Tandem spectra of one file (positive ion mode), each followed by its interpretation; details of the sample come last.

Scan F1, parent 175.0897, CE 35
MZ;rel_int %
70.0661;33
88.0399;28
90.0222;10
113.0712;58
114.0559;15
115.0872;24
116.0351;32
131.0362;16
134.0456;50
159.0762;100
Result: Fragments with one fitting formula: 115.0872 C5H11N2O+, 113.0712 C5H9N2O+. Eluted at 8.7 min.

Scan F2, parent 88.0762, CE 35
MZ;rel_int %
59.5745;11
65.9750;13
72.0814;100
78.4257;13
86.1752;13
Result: Best ion formula, uncertain: C4H10NO+. Eluted at 8.7 min.

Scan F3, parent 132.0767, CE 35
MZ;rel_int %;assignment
56.9008;1;
68.0501;1;
85.0484;2;
86.0516;4;
86.0604;8;
86.0969;7;
87.0557;3;
90.0337;2;
90.0555;100;C3H8NO2+ (loss of CH2N2)
90.0798;2;
114.0667;3;
115.0504;2;
132.0767;98;C4H10N3O2+ (precursor)
Result: [M+H]+ of C4H9N3O2; best candidate, uncertain: Creatine, CN(CC(=O)O)C(=N)N. Class: Carboxylic acids and derivatives. Confidence 0.68. Eluted at 8.8 min.
Chance of each structure for C4H9N3O2 [M+H]+: Creatine, CN(CC(=O)O)C(=N)N (68%) | something else (32%)

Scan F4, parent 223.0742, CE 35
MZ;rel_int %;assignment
56.0501;2;
88.0221;35;C3H6NS+
134.0271;100;C4H8NO2S+ (loss of C3H7NO2)
149.0239;9;
200.9355;2;
223.0758;4;C7H15N2O4S+ (precursor)
Result: Likely Cystathionine, NC(CCSCC(N)C(=O)O)C(=O)O (C7H14N2O4S, [M+H]+). Class: Carboxylic acids and derivatives. Confidence 0.88. Eluted at 8.8 min.
Chance of each structure for C7H14N2O4S [M+H]+: Cystathionine, NC(CCSCC(N)C(=O)O)C(=O)O (88%) | something else (12%)

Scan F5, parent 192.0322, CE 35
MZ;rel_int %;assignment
58.9956;3;
86.9904;8;C3H3OS+
88.0398;24;C3H6NO2+
100.0219;21;C4H6NS+ (loss of C2H4O4)
101.0060;1;
105.0008;14;C3H5O2S+ (loss of C3H5NO2)
128.0166;1;
129.0005;4;
145.9816;2;
146.0269;100;C5H8NO2S+ (loss of CH2O2)
146.0781;1;
147.0107;2;
175.0057;5;C6H7O4S+ (loss of NH3)
192.0323;5;C6H10NO4S+ (precursor)
Result: [M+H]+ of C6H9NO4S; best candidate, uncertain: 2-methyl-1,3-thiazolidine-2,4-dicarboxylic acid, CC1(C(=O)O)NC(C(=O)O)CS1. Class: Carboxylic acids and derivatives. Confidence 0.50. Eluted at 8.9 min.
Chance of each structure for C6H9NO4S [M+H]+: 2-methyl-1,3-thiazolidine-2,4-dicarboxylic acid, CC1(C(=O)O)NC(C(=O)O)CS1 (50%) | 2-(carboxymethyl)-1,3-thiazolidine-4-carboxylic acid, O=C(O)CC1NC(C(=O)O)CS1 (8%) | 2-methyl-1,3-thiazolidine-2,5-dicarboxylic acid, CC1(C(=O)O)NCC(C(=O)O)S1 (5%) | thiomorpholine-3,5-dicarboxylic acid, O=C(O)C1CSCC(C(=O)O)N1 (4%) | something else (33%)

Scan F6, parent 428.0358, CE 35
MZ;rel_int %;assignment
97.0288;3;
136.0204;2;
136.0618;100;C5H6N5+
178.0722;1;
232.0834;2;
348.0706;3;
Result: [M+H]+ of C10H15N5O10P2; best candidate, uncertain: Adenosine 5'-diphosphate, Nc1ncnc2c1ncn2C1OC(COP(=O)(O)OP(=O)(O)O)C(O)C1O. Class: Purine nucleotides. Confidence 0.69. Eluted at 8.9 min.
Chance of each structure for C10H15N5O10P2 [M+H]+: Adenosine 5'-diphosphate, Nc1ncnc2c1ncn2C1OC(COP(=O)(O)OP(=O)(O)O)C(O)C1O (69%) | Adenosine 3',5'-diphosphate, Nc1ncnc2c1ncn2C1OC(COP(=O)(O)O)C(OP(=O)(O)O)C1O (5%) | something else (26%)

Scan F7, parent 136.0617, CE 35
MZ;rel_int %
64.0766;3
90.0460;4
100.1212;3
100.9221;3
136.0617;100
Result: Best ion formula, uncertain: C5H6N5+. May be an in-source fragment. Eluted at 8.9 min.

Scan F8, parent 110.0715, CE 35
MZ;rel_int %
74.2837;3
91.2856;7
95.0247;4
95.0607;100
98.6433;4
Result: Best ion formula, uncertain: C5H8N3+. May be an in-source fragment. Eluted at 9.0 min.

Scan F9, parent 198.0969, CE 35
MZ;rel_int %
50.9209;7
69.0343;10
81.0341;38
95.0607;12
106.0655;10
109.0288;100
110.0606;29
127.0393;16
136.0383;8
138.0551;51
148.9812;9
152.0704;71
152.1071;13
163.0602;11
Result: [M+NH4]+ of C6H12O6; probably myo-Inositol, OC1C(O)C(O)C(O)C(O)C1O or a near isomer. Eluted at 9.0 min.

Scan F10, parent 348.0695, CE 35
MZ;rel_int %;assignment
97.0289;7;C5H5O2+
102.8850;3;
121.1612;3;
136.0618;100;C5H6N5+
236.7609;3;
Result: Likely formula C10H14N5O7P ([M+H]+, ion C10H15N5O7P+). Confidence 0.77. Eluted at 9.0 min.
Chance of each structure for C10H14N5O7P [M+H]+: adenosine 5'-monophosphate, Nc1ncnc2c1ncn2C1OC(COP(=O)(O)O)C(O)C1O (44%) | 2'-Adenylic acid, Nc1ncnc2c1ncn2C1OC(CO)C(O)C1OP(=O)(O)O (9%) | Alpha-adenosine monophosphate, Nc1ncnc2ncn(C3OC(COP(=O)(O)O)C(O)C3O)c12 (3%) | something else (44%)

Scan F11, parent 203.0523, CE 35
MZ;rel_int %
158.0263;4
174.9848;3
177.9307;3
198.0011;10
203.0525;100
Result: Best ion formula, uncertain: C6H12NaO6+. Another ion of the same compound would help confirm this. Eluted at 9.0 min.

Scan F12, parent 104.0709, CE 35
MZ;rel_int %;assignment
57.0321;2;
57.0342;13;C3H5O+ (loss of CH5NO)
58.0660;6;C3H8N+ (loss of CH2O2)
69.0344;7;C4H5O+ (loss of H2O + NH3)
83.9511;2;
86.0606;100;C4H8NO+ (loss of H2O)
87.0446;39;C4H7O2+ (loss of NH3)
104.0709;67;C4H10NO2+ (precursor)
Result: Likely gamma-Aminobutyric acid, NCCCC(=O)O (C4H9NO2, [M+H]+). Confidence 0.71. Eluted at 9.1 min.
Chance of each structure for C4H9NO2 [M+H]+: gamma-Aminobutyric acid, NCCCC(=O)O (71%) | something else (29%)

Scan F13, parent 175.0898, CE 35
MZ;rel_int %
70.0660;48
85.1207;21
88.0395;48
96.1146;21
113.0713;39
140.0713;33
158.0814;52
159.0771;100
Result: Fragments with one fitting formula: 113.0713 C5H9N2O+, 70.0660 C4H8N+. Commonly read as 70.0660 (proline immonium), though other structures fit. Eluted at 9.1 min.

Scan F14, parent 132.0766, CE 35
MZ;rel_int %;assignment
62.8938;1;
68.0499;5;
85.0482;2;
86.0518;5;
86.0605;18;
86.0968;18;
87.0554;2;
90.0555;99;C3H8NO2+ (loss of CH2N2)
90.0778;2;
132.0766;100;C4H10N3O2+ (precursor)
Result: [M+H]+ of C4H9N3O2; best candidate, uncertain: Creatine, CN(CC(=O)O)C(=N)N. Class: Carboxylic acids and derivatives. Confidence 0.67. Eluted at 9.1 min.
Chance of each structure for C4H9N3O2 [M+H]+: Creatine, CN(CC(=O)O)C(=N)N (67%) | something else (33%)

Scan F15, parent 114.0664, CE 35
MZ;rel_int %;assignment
60.0014;2;
63.0437;3;
86.0717;11;C3H8N3+ (loss of CO)
110.1370;3;
114.0664;100;C4H8N3O+ (precursor)
Result: Best ion formula, uncertain: C4H8N3O+. Confidence 0.54. Eluted at 9.2 min.
Chance of each structure for C4H7N3O [M+H]+: Creatinine, CN1CC(=O)NC1=N (27%) | something else (73%)

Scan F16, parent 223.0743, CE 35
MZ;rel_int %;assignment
87.9707;16;
88.0221;27;C3H6NS+
122.1367;17;
134.0270;100;C4H8NO2S+ (loss of C3H7NO2)
149.0231;79;
Result: [M+H]+ of C7H14N2O4S; best candidate, uncertain: Cystathionine, NC(CCSCC(N)C(=O)O)C(=O)O. Class: Carboxylic acids and derivatives. This scan alone may not settle the call. Confidence 0.63. Eluted at 9.2 min.
Chance of each structure for C7H14N2O4S [M+H]+: Cystathionine, NC(CCSCC(N)C(=O)O)C(=O)O (63%) | something else (37%)

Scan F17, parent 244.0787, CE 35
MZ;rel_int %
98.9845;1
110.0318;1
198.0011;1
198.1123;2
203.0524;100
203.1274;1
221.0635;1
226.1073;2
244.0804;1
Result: Tentative formulas, best first: C14H14NOS+ (score 0.44, explains 55%); C8H15NNaO6+ (score 0.31, explains 61%). Eluted at 9.3 min.

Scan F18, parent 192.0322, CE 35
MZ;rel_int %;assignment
58.9956;4;
86.9904;9;C3H3OS+
88.0397;24;C3H6NO2+
100.0219;18;C4H6NS+ (loss of C2H4O4)
105.0008;14;C3H5O2S+ (loss of C3H5NO2)
128.0166;1;
129.0001;4;
135.0481;2;
145.9756;1;
146.0269;100;C5H8NO2S+ (loss of CH2O2)
146.0722;2;
147.0108;3;
175.0061;4;C6H7O4S+ (loss of NH3)
192.0323;6;C6H10NO4S+ (precursor)
Result: [M+H]+ of C6H9NO4S; best candidate, uncertain: 2-methyl-1,3-thiazolidine-2,4-dicarboxylic acid, CC1(C(=O)O)NC(C(=O)O)CS1. Class: Carboxylic acids and derivatives. Confidence 0.50. Eluted at 9.3 min.
Chance of each structure for C6H9NO4S [M+H]+: 2-methyl-1,3-thiazolidine-2,4-dicarboxylic acid, CC1(C(=O)O)NC(C(=O)O)CS1 (50%) | 2-(carboxymethyl)-1,3-thiazolidine-4-carboxylic acid, O=C(O)CC1NC(C(=O)O)CS1 (8%) | 2-methyl-1,3-thiazolidine-2,5-dicarboxylic acid, CC1(C(=O)O)NCC(C(=O)O)S1 (5%) | thiomorpholine-3,5-dicarboxylic acid, O=C(O)C1CSCC(C(=O)O)N1 (4%) | something else (33%)

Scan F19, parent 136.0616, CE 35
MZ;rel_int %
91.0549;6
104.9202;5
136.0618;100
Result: Best ion formula, uncertain: C5H6N5+. May be an in-source fragment. The spectrum may be mixed. Eluted at 9.3 min.

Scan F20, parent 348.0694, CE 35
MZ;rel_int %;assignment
97.0286;4;C5H5O2+
122.0511;4;
136.0617;100;C5H6N5+
280.2678;5;
Result: Likely formula C10H14N5O7P ([M+H]+, ion C10H15N5O7P+). Confidence 0.77. Eluted at 9.4 min.
Chance of each structure for C10H14N5O7P [M+H]+: adenosine 5'-monophosphate, Nc1ncnc2c1ncn2C1OC(COP(=O)(O)O)C(O)C1O (44%) | 2'-Adenylic acid, Nc1ncnc2c1ncn2C1OC(CO)C(O)C1OP(=O)(O)O (5%) | Alpha-adenosine monophosphate, Nc1ncnc2ncn(C3OC(COP(=O)(O)O)C(O)C3O)c12 (3%) | something else (48%)

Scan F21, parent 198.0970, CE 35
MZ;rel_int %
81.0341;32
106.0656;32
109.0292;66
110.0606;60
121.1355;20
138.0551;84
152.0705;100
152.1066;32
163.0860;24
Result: Best ion formula, uncertain: C6H16NO6+. Much of the strong signal is not assigned to this ion. Eluted at 9.4 min.

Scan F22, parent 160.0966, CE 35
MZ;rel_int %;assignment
55.5151;24;
78.7143;25;
98.0606;100;C5H8NO+ (loss of C2H6O2)
116.0711;34;C5H10NO2+ (loss of C2H4O)
134.4799;26;
141.2761;32;
144.0657;59;C6H10NO3+ (loss of CH4)
153.7334;26;
Result: Likely formula C7H13NO3 ([M+H]+, ion C7H14NO3+). Confidence 0.70. Eluted at 9.4 min.

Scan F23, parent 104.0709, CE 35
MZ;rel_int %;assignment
51.0030;2;
57.0342;16;C3H5O+ (loss of CH5NO)
58.0658;10;C3H8N+ (loss of CH2O2)
69.0342;5;C4H5O+ (loss of H2O + NH3)
75.0447;4;
86.0605;100;C4H8NO+ (loss of H2O)
86.0816;3;
87.0445;32;C4H7O2+ (loss of NH3)
104.0709;85;C4H10NO2+ (precursor)
Result: [M+H]+ of C4H9NO2; best candidate, uncertain: 3-aminoisobutanoic acid, CC(CN)C(=O)O. Confidence 0.61. Eluted at 9.5 min.
Chance of each structure for C4H9NO2 [M+H]+: 3-aminoisobutanoic acid, CC(CN)C(=O)O (61%) | something else (39%)

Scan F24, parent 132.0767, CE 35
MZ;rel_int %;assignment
56.0753;2;
68.0501;2;
85.0485;3;
86.0518;6;
86.0604;15;
86.0969;19;
87.0556;3;
90.0555;100;C3H8NO2+ (loss of CH2N2)
132.0767;100;C4H10N3O2+ (precursor)
Result: [M+H]+ of C4H9N3O2; best candidate, uncertain: Creatine, CN(CC(=O)O)C(=N)N. Class: Carboxylic acids and derivatives. Confidence 0.68. Eluted at 9.5 min.
Chance of each structure for C4H9N3O2 [M+H]+: Creatine, CN(CC(=O)O)C(=N)N (68%) | something else (32%)

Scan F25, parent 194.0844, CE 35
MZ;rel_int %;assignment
58.0658;2;
71.0736;5;
72.0814;56;C4H10N+
87.0445;3;C4H7O2+
90.0467;3;
123.0112;32;C3H7O3S+ (loss of C4H9N)
135.0440;5;
141.0213;6;
147.0302;3;
147.0803;15;
148.0227;4;
148.0336;9;
176.9614;4;
194.0846;100;C7H16NO3S+ (precursor)
Result: Best ion formula, uncertain: C7H16NO3S+. Confidence 0.77. Eluted at 9.5 min.

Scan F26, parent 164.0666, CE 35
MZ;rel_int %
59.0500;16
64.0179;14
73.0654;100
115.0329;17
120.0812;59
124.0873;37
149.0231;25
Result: Unknown. Eluted at 9.6 min.

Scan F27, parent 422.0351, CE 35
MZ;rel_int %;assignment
97.0009;1;
97.0288;100;C5H5O2+
97.0540;2;
113.0348;4;
176.9951;2;
209.0555;1;
227.0663;3;
Result: Likely Uridine 5'-diphosphate, O=c1ccn(C2OC(COP(=O)(O)OP(=O)(O)O)C(O)C2O)c(=O)[nH]1 (C9H14N2O12P2, [M+NH4]+). Class: Pyrimidine nucleotides. Confidence 0.88. Eluted at 9.6 min.
Chance of each structure for C9H14N2O12P2 [M+NH4]+: Uridine 5'-diphosphate, O=c1ccn(C2OC(COP(=O)(O)OP(=O)(O)O)C(O)C2O)c(=O)[nH]1 (88%) | something else (12%)

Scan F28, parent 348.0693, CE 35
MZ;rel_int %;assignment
97.0292;7;C5H5O2+
136.0618;100;C5H6N5+ protonated adenine
136.1030;4;
309.6996;4;
Result: Likely adenosine 5'-monophosphate, Nc1ncnc2c1ncn2C1OC(COP(=O)(O)O)C(O)C1O (C10H14N5O7P, [M+H]+). Class: Purine nucleotides. Confidence 0.78. Eluted at 9.7 min.
Chance of each structure for C10H14N5O7P [M+H]+: adenosine 5'-monophosphate, Nc1ncnc2c1ncn2C1OC(COP(=O)(O)O)C(O)C1O (78%) | 2'-Adenylic acid, Nc1ncnc2c1ncn2C1OC(CO)C(O)C1OP(=O)(O)O (4%) | something else (18%)

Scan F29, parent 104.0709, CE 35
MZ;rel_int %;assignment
53.9954;2;
57.0343;15;C3H5O+ (loss of CH5NO)
58.0660;9;C3H8N+ (loss of CH2O2)
69.0344;4;C4H5O+ (loss of H2O + NH3)
86.0605;100;C4H8NO+ (loss of H2O)
87.0444;20;C4H7O2+ (loss of NH3)
87.0668;3;
104.0709;91;C4H10NO2+ (precursor)
Result: [M+H]+ of C4H9NO2; best candidate, uncertain: 3-aminoisobutanoic acid, CC(CN)C(=O)O. Confidence 0.62. Eluted at 9.8 min.
Chance of each structure for C4H9NO2 [M+H]+: 3-aminoisobutanoic acid, CC(CN)C(=O)O (62%) | something else (38%)

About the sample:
Source: Mus musculus
Mass spectrometer: Thermo Q Exactive Orbitrap
Study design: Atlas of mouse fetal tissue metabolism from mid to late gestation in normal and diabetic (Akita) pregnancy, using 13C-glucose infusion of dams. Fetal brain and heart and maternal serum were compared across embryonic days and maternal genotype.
Sample metadata: genotype: wild type dam; material: fetal brain; health: normal pregnancy (euglycemic); time: embryonic day 15; treatment: 13C-glucose infusion of dam for 3 hours
Project: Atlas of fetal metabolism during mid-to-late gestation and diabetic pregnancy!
